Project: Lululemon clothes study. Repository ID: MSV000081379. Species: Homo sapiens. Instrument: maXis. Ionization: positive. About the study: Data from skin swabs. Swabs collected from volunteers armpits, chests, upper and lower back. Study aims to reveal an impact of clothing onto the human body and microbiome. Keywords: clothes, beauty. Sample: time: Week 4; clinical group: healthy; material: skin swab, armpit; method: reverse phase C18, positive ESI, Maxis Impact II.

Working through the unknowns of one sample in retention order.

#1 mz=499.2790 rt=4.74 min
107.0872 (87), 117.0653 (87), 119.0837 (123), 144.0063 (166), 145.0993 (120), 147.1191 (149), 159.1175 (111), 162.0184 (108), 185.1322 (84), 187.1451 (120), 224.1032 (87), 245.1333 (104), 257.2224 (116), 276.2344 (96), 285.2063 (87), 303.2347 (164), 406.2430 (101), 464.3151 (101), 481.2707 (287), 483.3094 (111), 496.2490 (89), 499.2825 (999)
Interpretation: Mass differences fit H2O to 481.2707. Small ions: 107.0872 C8H11+.

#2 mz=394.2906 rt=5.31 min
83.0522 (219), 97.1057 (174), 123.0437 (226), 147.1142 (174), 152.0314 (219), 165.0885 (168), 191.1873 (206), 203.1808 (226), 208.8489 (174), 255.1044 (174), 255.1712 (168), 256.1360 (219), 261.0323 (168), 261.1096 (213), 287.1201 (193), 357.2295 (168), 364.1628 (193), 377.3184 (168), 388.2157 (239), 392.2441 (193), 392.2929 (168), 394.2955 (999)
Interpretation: Tentative composition C21H41NNaO4+. Another ion of the same compound would help confirm this. Some main peaks are unassigned, so the spectrum may be mixed.

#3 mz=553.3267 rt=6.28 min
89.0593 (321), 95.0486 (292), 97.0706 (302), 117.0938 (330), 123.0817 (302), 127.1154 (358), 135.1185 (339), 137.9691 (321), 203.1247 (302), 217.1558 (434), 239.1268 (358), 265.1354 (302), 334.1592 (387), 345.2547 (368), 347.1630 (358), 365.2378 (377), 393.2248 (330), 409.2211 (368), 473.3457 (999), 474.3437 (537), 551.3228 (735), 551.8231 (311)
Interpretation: Small ions: 135.1185 C10H15+, 89.0593 C4H9O2+.

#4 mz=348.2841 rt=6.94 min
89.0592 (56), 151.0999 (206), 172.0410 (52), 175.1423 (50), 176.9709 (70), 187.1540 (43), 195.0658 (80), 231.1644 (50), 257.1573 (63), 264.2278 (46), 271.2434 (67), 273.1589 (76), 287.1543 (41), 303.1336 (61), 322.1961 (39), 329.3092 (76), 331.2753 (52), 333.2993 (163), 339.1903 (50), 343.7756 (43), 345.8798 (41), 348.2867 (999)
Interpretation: Ion formula C20H39NNaO2+; adduct and structure open. Another ion of the same compound would help confirm this.

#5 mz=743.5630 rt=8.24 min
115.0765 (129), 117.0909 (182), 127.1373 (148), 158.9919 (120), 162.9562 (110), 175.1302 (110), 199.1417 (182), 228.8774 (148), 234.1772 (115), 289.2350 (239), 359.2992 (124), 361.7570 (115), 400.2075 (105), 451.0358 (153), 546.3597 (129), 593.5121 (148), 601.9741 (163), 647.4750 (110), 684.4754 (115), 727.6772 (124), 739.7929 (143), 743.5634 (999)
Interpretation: Tentative composition C42H80O8P+. A better scan would help confirm this.
